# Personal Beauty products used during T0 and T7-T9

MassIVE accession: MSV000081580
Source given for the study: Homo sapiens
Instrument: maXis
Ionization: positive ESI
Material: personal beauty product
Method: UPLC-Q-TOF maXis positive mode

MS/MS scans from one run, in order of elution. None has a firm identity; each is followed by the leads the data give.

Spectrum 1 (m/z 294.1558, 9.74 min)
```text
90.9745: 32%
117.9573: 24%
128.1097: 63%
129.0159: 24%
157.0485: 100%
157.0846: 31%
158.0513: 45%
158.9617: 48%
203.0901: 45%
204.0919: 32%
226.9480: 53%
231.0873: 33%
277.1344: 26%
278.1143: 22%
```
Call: Tentatively Triethyl citrate, CCOC(=O)CC(O)(CC(=O)OCC)C(=O)OCC or a related isomer (C12H20O7, [M+NH4]+). Much of the strong signal is not assigned to this ion.

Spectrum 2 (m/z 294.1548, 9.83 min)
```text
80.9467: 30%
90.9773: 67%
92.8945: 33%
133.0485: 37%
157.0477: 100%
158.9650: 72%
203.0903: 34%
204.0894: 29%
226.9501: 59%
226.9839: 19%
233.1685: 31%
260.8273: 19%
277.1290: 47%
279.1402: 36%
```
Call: Tentative composition C12H24NO7+. Much of the strong signal is not assigned to this ion.

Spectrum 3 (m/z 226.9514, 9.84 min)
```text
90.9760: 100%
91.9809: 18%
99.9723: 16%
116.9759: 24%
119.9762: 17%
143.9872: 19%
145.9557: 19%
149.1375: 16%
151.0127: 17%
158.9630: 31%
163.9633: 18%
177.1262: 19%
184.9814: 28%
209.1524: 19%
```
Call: Likely inorganic or metal-containing ion. This scan alone may not settle the call. (p = 0.78)

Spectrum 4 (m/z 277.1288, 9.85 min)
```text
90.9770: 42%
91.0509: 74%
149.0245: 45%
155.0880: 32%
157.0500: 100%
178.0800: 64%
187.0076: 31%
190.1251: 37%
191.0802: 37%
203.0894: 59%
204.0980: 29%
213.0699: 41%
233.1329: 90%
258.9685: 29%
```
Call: [M+H]+ of C12H20O7, probably Triethyl citrate, CCOC(=O)CC(O)(CC(=O)OCC)C(=O)OCC. Much of the strong signal is not assigned to this ion.

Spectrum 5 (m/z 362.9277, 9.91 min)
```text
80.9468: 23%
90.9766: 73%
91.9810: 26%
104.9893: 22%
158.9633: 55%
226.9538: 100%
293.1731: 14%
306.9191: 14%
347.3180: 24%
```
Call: Likely inorganic or metal-containing ion. (p = 0.80)

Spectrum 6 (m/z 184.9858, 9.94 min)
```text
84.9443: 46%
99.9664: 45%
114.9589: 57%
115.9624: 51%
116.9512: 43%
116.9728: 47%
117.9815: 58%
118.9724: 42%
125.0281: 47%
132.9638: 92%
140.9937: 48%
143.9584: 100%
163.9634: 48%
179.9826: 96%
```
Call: Likely inorganic or metal-containing ion. (p = 0.80)

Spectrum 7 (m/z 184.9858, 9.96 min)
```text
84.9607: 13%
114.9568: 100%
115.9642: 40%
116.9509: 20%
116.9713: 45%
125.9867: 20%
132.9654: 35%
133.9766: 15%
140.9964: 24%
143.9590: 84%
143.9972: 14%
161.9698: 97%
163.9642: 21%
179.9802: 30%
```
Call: Likely inorganic or metal-containing ion. (p = 0.80)

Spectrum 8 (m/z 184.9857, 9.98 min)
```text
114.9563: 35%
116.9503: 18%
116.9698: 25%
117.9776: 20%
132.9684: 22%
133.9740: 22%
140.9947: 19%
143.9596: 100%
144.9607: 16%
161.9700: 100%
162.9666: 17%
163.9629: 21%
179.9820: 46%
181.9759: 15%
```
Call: Likely inorganic or metal-containing ion. This scan alone may not settle the call. (p = 0.78)

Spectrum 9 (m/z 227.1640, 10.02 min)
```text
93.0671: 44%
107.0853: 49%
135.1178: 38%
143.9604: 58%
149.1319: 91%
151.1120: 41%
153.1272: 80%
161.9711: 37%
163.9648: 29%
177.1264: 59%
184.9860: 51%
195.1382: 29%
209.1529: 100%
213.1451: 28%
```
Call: Composition C13H23O3+; not identified further. Much of the strong signal is not assigned to this ion.
